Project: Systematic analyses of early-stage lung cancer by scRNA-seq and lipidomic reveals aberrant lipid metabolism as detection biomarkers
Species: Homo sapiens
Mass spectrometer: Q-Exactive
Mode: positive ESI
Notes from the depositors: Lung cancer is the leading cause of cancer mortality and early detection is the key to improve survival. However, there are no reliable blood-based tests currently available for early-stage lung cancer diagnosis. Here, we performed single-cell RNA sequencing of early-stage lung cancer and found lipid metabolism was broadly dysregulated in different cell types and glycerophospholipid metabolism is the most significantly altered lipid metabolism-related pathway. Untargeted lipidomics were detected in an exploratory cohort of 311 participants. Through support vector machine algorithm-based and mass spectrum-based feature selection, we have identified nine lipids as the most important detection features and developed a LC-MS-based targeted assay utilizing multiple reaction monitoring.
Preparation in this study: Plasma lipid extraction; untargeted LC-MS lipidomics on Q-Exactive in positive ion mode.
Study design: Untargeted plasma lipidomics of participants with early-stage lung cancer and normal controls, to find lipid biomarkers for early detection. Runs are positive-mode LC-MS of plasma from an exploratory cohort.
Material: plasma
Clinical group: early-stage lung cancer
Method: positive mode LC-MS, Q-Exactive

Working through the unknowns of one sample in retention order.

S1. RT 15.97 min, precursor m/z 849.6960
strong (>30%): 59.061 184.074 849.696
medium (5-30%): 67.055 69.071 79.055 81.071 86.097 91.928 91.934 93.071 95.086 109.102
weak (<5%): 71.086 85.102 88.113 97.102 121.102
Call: By mass alone: 121.102 C9H13+, 109.102 C8H13+, 97.102 C7H13+, 95.086 C7H11+, 93.071 C7H9+, 88.113 C5H14N+, 86.097 C5H12N+, 85.102 C6H13+, 81.071 C6H9+, 79.055 C6H7+, 71.086 C5H11+, 69.071 C5H9+, 67.055 C5H7+, 59.061 C2H7N2+. No confident formula. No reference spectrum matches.

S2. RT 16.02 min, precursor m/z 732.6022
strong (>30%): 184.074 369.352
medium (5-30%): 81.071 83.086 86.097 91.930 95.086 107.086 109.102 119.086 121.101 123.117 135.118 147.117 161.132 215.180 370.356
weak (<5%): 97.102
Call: By mass alone: 135.118 C10H15+, 123.117 C9H15+, 121.101 C9H13+, 119.086 C9H11+, 109.102 C8H13+, 107.086 C8H11+, 95.086 C7H11+, 86.097 C5H12N+, 83.086 C6H11+, 81.071 C6H9+. No confident formula. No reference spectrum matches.

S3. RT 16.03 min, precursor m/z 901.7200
strong (>30%): 901.727 [C57H98NaO6+ (precursor)]
medium (5-30%): 67.055 [C5H7+] 81.071 [C6H9+] 83.086 [C6H11+] 91.931 93.070 [C7H9+] 95.086 [C7H11+] 121.101 [C9H13+] 621.481
weak (<5%): 69.071 [C5H9+] 79.055 [C6H7+] 91.055 [C7H7+] 97.102 [C7H13+] 107.086 [C8H11+] 109.102 [C8H13+] 135.117 [C10H15+] 597.483 599.501 [C37H68NaO4+]
Call: Tentative composition C57H98NaO6+.

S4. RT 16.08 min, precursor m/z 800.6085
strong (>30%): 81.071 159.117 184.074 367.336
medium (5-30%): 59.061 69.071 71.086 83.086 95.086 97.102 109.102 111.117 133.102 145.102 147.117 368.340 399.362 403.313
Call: By mass alone: 159.117 C12H15+, 147.117 C11H15+, 145.102 C11H13+, 133.102 C10H13+, 111.117 C8H15+, 109.102 C8H13+, 97.102 C7H13+, 95.086 C7H11+, 83.086 C6H11+, 81.071 C6H9+, 71.086 C5H11+, 69.071 C5H9+, 59.061 C2H7N2+. No confident formula. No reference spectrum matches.

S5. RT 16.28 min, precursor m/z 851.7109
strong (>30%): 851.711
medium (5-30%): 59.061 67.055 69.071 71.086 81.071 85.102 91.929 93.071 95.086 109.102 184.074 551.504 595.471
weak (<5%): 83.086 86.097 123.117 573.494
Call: By mass alone: 123.117 C9H15+, 109.102 C8H13+, 95.086 C7H11+, 93.071 C7H9+, 86.097 C5H12N+, 85.102 C6H13+, 83.086 C6H11+, 81.071 C6H9+, 71.086 C5H11+, 69.071 C5H9+, 67.055 C5H7+, 59.061 C2H7N2+. No confident formula. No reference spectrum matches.

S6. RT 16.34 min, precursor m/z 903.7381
strong (>30%): 903.742 [C57H100NaO6+ (precursor)]
medium (5-30%): 67.055 [C5H7+] 81.071 [C6H9+] 91.933 95.086 [C7H11+]
weak (<5%): 69.071 [C5H9+] 79.055 [C6H7+] 83.087 [C6H11+] 88.113 93.071 [C7H9+] 97.102 [C7H13+] 107.086 [C8H11+] 109.102 [C8H13+] 121.101 [C9H13+] 599.504 601.518 603.533 [C37H72NaO4+] 621.489
Call: Likely formula C57H100O6 ([M+Na]+, ion C57H100NaO6+). Likely class: Glycerolipids. Confidence 0.89.

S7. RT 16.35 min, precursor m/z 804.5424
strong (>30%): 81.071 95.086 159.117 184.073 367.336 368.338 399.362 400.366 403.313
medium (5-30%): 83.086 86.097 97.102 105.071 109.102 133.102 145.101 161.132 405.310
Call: By mass alone: 159.117 C12H15+, 145.101 C11H13+, 133.102 C10H13+, 109.102 C8H13+, 105.071 C8H9+, 97.102 C7H13+, 95.086 C7H11+, 86.097 C5H12N+, 83.086 C6H11+, 81.071 C6H9+. No confident formula. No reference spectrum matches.

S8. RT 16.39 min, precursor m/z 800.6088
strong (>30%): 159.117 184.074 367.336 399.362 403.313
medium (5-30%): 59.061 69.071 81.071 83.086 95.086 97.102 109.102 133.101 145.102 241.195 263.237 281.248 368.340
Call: By mass alone: 159.117 C12H15+, 145.102 C11H13+, 109.102 C8H13+, 97.102 C7H13+, 95.086 C7H11+, 83.086 C6H11+, 81.071 C6H9+, 69.071 C5H9+, 59.061 C2H7N2+. No confident formula. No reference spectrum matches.

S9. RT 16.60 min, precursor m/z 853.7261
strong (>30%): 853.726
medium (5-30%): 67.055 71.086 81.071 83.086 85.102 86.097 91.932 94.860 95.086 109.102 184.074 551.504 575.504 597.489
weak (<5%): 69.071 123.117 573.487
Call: By mass alone: 123.117 C9H15+, 109.102 C8H13+, 95.086 C7H11+, 86.097 C5H12N+, 85.102 C6H13+, 83.086 C6H11+, 81.071 C6H9+, 71.086 C5H11+, 69.071 C5H9+, 67.055 C5H7+. No confident formula. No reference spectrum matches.

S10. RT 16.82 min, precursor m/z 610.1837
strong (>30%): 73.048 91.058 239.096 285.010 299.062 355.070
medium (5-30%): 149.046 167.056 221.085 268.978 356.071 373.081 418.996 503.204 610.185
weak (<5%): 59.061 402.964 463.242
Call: Likely siloxane background ion. Confidence 0.95.

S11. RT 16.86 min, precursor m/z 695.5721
strong (>30%): 695.575 [C47H76NaO2+ (precursor)]
medium (5-30%): 59.061 327.229 [C20H32NaO2+]
weak (<5%): 81.071 [C6H9+] 91.931 93.071 [C7H9+] 95.086 [C7H11+] 107.086 [C8H11+] 109.101 [C8H13+] 135.117 [C10H15+] 147.118 [C11H15+] 149.133 [C11H17+] 161.133 [C12H17+] 175.148 [C13H19+] 193.161 [C13H21O+] 328.234 369.352 403.025
Call: A weak lead: CE 20:4, C47H76O2, [M+Na]+. Confidence 0.62.

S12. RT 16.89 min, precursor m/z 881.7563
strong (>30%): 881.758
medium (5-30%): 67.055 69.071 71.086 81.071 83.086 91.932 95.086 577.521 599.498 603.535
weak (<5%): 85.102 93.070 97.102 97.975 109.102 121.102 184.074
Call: By mass alone: 121.102 C9H13+, 109.102 C8H13+, 97.102 C7H13+, 95.086 C7H11+, 93.070 C7H9+, 85.102 C6H13+, 83.086 C6H11+, 81.071 C6H9+, 71.086 C5H11+, 69.071 C5H9+, 67.055 C5H7+. No confident formula. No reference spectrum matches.

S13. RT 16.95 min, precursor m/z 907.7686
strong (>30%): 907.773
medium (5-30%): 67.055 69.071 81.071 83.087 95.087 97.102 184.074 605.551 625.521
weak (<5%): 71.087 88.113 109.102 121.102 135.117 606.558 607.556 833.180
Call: By mass alone: 121.102 C9H13+, 109.102 C8H13+, 97.102 C7H13+, 95.087 C7H11+, 88.113 C5H14N+, 83.087 C6H11+, 81.071 C6H9+, 71.087 C5H11+, 69.071 C5H9+, 67.055 C5H7+. No confident formula. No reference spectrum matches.

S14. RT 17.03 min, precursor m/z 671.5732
strong (>30%): 671.575 [C45H76NaO2+ (precursor)]
medium (5-30%): 303.230 [C18H32NaO2+]
weak (<5%): 81.071 [C6H9+] 83.086 [C6H11+] 91.929 91.935 93.070 [C7H9+] 95.086 [C7H11+] 109.102 [C8H13+] 121.102 [C9H13+] 125.094 [C6H14NaO+] 135.117 [C10H15+] 147.117 [C11H15+] 161.133 [C12H17+] 273.997 304.234 369.352 399.365 [C28H47O+]
Call: Likely formula C45H76O2 ([M+Na]+, ion C45H76NaO2+). Confidence 0.95.

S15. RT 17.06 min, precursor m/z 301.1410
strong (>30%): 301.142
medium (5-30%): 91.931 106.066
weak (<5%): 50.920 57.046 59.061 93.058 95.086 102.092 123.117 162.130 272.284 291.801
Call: Tentative composition C16H22NaO4+. This scan alone may not settle the call.
